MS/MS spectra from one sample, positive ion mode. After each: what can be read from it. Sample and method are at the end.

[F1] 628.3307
(70.066 100) C4H8N+
(229.155 75) C11H21N2O3+
(72.081 35) C4H10N+
(86.097 18) C5H12N+
(213.087 16) C9H13N2O4+
(214.119 14) C9H16N3O3+
(129.102 11)
(271.140 10)
(183.150 9) C10H19N2O+
(110.072 8) C5H8N3+
(172.072 8) C6H10N3O3+
(400.182 7) C16H26N5O7+
(101.071 7) C4H9N2O+
(84.081 6) C5H10N+
(102.055 6) C4H8NO2+
(84.045 5) C4H6NO+
(169.098 5) C8H13N2O2+
(186.088 5) C7H12N3O3+
(185.093 5) C8H13N2O3+
(230.159 5)
(287.134 5)
(301.115 5)
(228.135 4) C10H18N3O3+
(398.167 4) C16H24N5O7+
(183.113 4) C9H15N2O2+
(211.144 4)
(229.119 4)
C27H46N7O10+; most likely C27H45N7O10 as [M+H]+. No structure assigned. Likely class: Polypeptides. Elutes at 2.3 min.

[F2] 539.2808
(86.097 100) C5H12N+
(136.076 94) C8H10NO+
(70.066 87) C4H8N+
(539.284 83) C24H39N6O8+ (precursor)
(110.071 38) C5H8N3+
(426.197 29)
(327.129 28) C13H19N4O6+
(72.081 28) C4H10N+
(102.055 25) C4H8NO2+
(84.081 25) C5H10N+
(129.102 24)
(120.081 22) C8H10N+
(84.045 22) C4H6NO+
(279.097 17) C13H15N2O5+
(212.104 17) C9H14N3O3+
(265.119 16)
(197.129 15) C10H17N2O2+
(200.140 14) C9H18N3O2+
(187.108 13) C8H15N2O3+
(132.102 12) C6H14NO2+
(293.114 12)
(243.134 11) C11H19N2O4+
(141.102 11) C7H13N2O+
(245.078 10)
(141.066 10) C6H9N2O2+
(88.039 10) C3H6NO2+
(156.077 10) C6H10N3O2+
(60.045 9) C2H6NO+
Tentative composition C24H39N6O8+. Another ion of the same compound would help confirm this. Elutes at 2.3 min.

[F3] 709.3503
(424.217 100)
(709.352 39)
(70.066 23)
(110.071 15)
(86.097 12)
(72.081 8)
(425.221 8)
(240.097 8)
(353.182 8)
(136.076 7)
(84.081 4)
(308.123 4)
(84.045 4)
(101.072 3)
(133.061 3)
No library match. No formula scored well. Small ions: 136.076 C8H10NO+, 110.071 C5H8N3+, 86.097 C5H12N+, 72.081 C4H10N+, 70.066 C4H8N+. Elutes at 2.3 min.

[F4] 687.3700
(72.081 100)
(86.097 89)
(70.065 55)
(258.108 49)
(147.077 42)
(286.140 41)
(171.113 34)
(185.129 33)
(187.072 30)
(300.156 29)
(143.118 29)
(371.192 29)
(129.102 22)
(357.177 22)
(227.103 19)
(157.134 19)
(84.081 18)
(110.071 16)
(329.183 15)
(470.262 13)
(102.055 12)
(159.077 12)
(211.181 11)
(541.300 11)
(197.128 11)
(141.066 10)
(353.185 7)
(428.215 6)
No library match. No formula scored well. Small ions: 159.077 C6H11N2O3+, 157.134 C8H17N2O+, 147.077 C5H11N2O3+, 143.118 C7H15N2O+, 141.066 C6H9N2O2+, 110.071 C5H8N3+, 102.055 C4H8NO2+, 86.097 C5H12N+, 84.081 C5H10N+, 72.081 C4H10N+, 70.065 C4H8N+. Elutes at 2.3 min.

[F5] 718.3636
(86.097 100) C5H12N+
(243.134 50) C11H19N2O4+
(215.139 42) C10H19N2O3+
(372.177 24)
(70.066 20) C4H8N+
(197.129 16) C10H17N2O2+
(217.083 16)
(216.099 15)
(102.055 15) C4H8NO2+
(72.081 11) C4H10N+
(84.045 9) C4H6NO+
(259.093 9)
(129.103 9)
(110.072 8) C5H8N3+
(87.056 8) C3H7N2O+
(234.109 7) C8H16N3O5+
(187.145 6) C9H19N2O2+
(228.135 6) C10H18N3O3+
(241.082 6) C10H13N2O5+
(84.081 6) C5H10N+
(130.050 6) C5H8NO3+
(240.098 6) C10H14N3O4+
(129.066 5) C5H9N2O2+
(329.184 3)
(211.109 3)
Tentative composition C30H52N7O13+. Elutes at 2.4 min.

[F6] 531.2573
(70.066 100) C4H8N+
(318.148 61)
(86.097 57) C5H12N+
(169.097 54) C8H13N2O2+
(141.102 40) C7H13N2O+
(72.081 31) C4H10N+
(186.124 23) C8H16N3O2+
(110.071 16) C5H8N3+
(201.124 14) C9H17N2O3+
(129.102 12)
(221.096 11)
(84.081 10) C5H10N+
(84.045 9) C4H6NO+
(173.128 8) C8H17N2O2+
(102.055 8) C4H8NO2+
(214.119 7) C9H16N3O3+
(229.118 7) C10H17N2O4+
(143.118 6) C7H15N2O+
(215.139 6) C10H19N2O3+
(87.055 6) C3H7N2O+
(127.086 6) C6H11N2O+
(101.071 5) C4H9N2O+
(187.071 5)
(150.059 5) C5H12NO2S+
(230.078 5) C8H12N3O5+
(301.116 4) C11H17N4O6+
(136.076 4) C8H10NO+
(171.113 4) C8H15N2O2+
Tentative composition C22H39N6O7S+. Elutes at 2.4 min.
Chance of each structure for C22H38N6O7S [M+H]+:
CSCCC(NC(=O)C(C)NC(=O)C1CCCN1C(=O)C(NC(=O)C(N)CC(N)=O)C(C)C)C(=O)O (in silico) (17%)
none of these (83%)

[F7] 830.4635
(86.097 100) C5H12N+
(231.098 55) C9H15N2O5+
(199.181 46) C11H23N2O+
(257.125 45) C10H17N4O4+
(258.108 40) C10H16N3O5+
(72.081 32) C4H10N+
(227.176 31) C12H23N2O2+
(228.134 23) C10H18N3O3+
(275.135 22) C10H19N4O5+
(203.103 22) C8H15N2O4+
(330.166 19) C14H24N3O6+
(147.077 17) C5H11N2O3+
(241.083 14)
(84.045 14) C4H6NO+
(70.066 13) C4H8N+
(213.088 13)
(101.071 13) C4H9N2O+
(240.098 12) C10H14N3O4+
(129.066 11) C5H9N2O2+
(197.129 11) C10H17N2O2+
(457.267 11)
(310.213 11) C16H28N3O3+
(183.113 11) C9H15N2O2+
(130.050 10) C5H8NO3+
(443.251 10)
(374.206 9)
(439.254 9)
(328.223 9) C16H30N3O4+
Tentative composition C36H64N9O13+. Elutes at 2.4 min.

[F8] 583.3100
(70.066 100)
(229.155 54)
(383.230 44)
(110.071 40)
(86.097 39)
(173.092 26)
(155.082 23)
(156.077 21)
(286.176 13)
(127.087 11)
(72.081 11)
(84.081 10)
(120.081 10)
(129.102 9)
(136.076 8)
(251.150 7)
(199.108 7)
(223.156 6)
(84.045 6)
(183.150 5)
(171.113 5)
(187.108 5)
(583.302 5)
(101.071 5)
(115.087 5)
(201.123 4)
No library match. No formula scored well. Small ions: 173.092 C7H13N2O3+, 171.113 C8H15N2O2+, 156.077 C6H10N3O2+, 155.082 C7H11N2O2+, 136.076 C8H10NO+, 127.087 C6H11N2O+, 120.081 C8H10N+, 110.071 C5H8N3+, 86.097 C5H12N+, 84.081 C5H10N+, 84.045 C4H6NO+, 72.081 C4H10N+, 70.066 C4H8N+. Elutes at 2.4 min.

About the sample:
Organism: Mus musculus
Mass spectrometer: Q Exactive
Study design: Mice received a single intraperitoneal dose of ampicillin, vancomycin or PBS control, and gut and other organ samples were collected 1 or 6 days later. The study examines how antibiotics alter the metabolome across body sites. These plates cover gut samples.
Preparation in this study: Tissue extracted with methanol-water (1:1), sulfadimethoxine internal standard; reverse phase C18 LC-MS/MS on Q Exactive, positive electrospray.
Extract: methanol-water (1:1)
Method: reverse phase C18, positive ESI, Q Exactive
Title: ABX 3D Mouse Plates 1-16
Keywords: 3DMouse
MassIVE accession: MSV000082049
